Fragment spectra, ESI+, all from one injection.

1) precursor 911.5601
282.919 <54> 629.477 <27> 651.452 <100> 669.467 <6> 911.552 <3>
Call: Best ion formula, uncertain: C47H85NaO13P+. This scan alone may not settle the call. Eluted at 1065 s.

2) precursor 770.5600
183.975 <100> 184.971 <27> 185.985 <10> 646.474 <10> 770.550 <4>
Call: Best ion formula, uncertain: C43H79NO8P+. The selected precursor is its M+2 isotope peak. Eluted at 1060 s.

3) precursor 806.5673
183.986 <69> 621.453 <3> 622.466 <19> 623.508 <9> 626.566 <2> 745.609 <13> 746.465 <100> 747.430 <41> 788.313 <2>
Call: Best ion formula, uncertain: C46H81NO8P+. Some main peaks are unassigned, so the spectrum may be mixed. Eluted at 1070 s.

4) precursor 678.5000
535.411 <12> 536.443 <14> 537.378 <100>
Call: Best ion formula, uncertain: C44H69ClNO2+. This scan alone may not settle the call. Eluted at 1082 s.

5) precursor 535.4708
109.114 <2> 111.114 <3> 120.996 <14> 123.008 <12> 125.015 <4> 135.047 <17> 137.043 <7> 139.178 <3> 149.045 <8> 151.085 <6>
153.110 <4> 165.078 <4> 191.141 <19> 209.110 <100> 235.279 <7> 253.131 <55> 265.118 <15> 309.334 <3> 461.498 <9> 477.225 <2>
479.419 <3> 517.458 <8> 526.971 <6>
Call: Composition C34H63O4+; not identified further. This scan alone may not settle the call. Some main peaks are unassigned, so the spectrum may be mixed. Eluted at 1078 s.

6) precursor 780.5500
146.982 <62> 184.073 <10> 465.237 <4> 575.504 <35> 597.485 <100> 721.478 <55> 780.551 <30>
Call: Ion C42H80NNaO8P+, likely [M+Na]+ of C42H80NO8P; structure open. Likely class: Glycerophospholipids. Eluted at 1156 s.
Peaks: 146.982 = C2H5NaO4P+ | 465.237 = C23H39NaO6P+ | 575.504 = C37H67O4+ | 721.478 = C39H71NaO8P+ (C3H9N lost) | 780.551 = C42H80NNaO8P+ (precursor)

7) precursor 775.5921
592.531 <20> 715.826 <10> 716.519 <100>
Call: Probably PC 34:2, C42H80NO8P, as [M+NH4]+. This scan alone may not settle the call. Eluted at 1162 s.
Peaks: 716.519 = C39H75NO8P+ (C3H9N lost)

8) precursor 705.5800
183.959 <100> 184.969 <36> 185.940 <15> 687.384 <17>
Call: Best ion formula, uncertain: C40H82O7P+. This scan alone may not settle the call. Some main peaks are unassigned, so the spectrum may be mixed. Eluted at 1109 s.

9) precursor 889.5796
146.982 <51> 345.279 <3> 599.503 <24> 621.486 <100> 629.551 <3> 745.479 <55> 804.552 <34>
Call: Tentatively the lipid PI 38:3 (C47H85O13P, [M+H]+). This scan alone may not settle the call. Eluted at 1066 s.
Peaks: 599.503 = C39H67O4+ | 621.486 = C34H70O7P+ | 804.552 = C43H81O11P+•

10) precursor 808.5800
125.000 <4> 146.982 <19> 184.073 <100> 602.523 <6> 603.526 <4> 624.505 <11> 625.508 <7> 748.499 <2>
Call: Tentatively the lipid PC 38:5 (C46H82NO8P, [M+H]+). Eluted at 1153 s.
Peaks: 184.073 = C5H15NO4P+

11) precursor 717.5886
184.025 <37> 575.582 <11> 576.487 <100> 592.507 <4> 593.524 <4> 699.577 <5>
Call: Tentatively the lipid PE-Cer 38:1;O2 (C40H81N2O6P, [M+H]+). Eluted at 1160 s.
Peaks: 699.577 = C40H80N2O5P+ (H2O lost)

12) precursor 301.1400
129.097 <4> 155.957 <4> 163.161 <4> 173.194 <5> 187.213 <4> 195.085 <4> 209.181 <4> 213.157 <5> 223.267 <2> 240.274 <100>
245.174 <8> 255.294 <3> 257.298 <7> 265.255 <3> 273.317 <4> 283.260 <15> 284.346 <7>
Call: Composition C16H22NaO4+; not identified further. Another ion of the same compound would help confirm this. Eluted at 1082 s.

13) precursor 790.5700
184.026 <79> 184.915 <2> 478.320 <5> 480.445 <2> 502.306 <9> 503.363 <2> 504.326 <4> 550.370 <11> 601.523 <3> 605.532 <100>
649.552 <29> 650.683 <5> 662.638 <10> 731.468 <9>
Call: Best ion formula, uncertain: C46H81NO7P+. This scan alone may not settle the call. Eluted at 1150 s.

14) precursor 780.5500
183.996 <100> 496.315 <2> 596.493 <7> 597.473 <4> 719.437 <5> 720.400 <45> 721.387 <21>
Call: Composition C44H79NO8P+; not identified further. Eluted at 1051 s.

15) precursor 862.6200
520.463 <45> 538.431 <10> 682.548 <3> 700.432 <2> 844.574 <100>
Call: Best ion formula, uncertain: C46H88NO13+. This scan alone may not settle the call. Some main peaks are unassigned, so the spectrum may be mixed. Eluted at 1094 s.

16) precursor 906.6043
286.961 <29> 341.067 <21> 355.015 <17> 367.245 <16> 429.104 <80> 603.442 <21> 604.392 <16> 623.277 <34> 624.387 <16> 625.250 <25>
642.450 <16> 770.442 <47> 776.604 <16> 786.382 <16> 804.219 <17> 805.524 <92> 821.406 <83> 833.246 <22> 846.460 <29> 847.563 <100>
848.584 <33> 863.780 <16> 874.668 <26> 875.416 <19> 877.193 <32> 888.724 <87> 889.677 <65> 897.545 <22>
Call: Best ion formula, uncertain: C47H89NO13P+. Another ion of the same compound would help confirm this. Eluted at 1064 s.

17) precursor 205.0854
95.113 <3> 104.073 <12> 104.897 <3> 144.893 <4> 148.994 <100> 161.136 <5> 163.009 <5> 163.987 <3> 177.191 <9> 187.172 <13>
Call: Best ion formula, uncertain: C12H13O3+. This scan alone may not settle the call. Some main peaks are unassigned, so the spectrum may be mixed. Eluted at 1071 s.

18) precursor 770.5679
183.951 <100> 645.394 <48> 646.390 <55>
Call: Best ion formula, uncertain: C43H81NO8P+. Some main peaks are unassigned, so the spectrum may be mixed. Eluted at 1085 s.

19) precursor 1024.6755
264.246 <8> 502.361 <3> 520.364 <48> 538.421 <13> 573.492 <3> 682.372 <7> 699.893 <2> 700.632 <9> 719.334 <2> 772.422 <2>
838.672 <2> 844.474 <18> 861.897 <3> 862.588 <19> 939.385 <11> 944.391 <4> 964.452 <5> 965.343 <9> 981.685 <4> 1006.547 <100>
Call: Best ion formula, uncertain: C52H98NO18+. This scan alone may not settle the call. Some main peaks are unassigned, so the spectrum may be mixed. Eluted at 1065 s.

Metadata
Species: Homo sapiens
Instrument: LTQ Velos ETD
This injection: material: blood plasma; method: LC-MS/MS lipidomics, positive mode; clinical group: undiagnosed disease network participant (proband or relative)
Project: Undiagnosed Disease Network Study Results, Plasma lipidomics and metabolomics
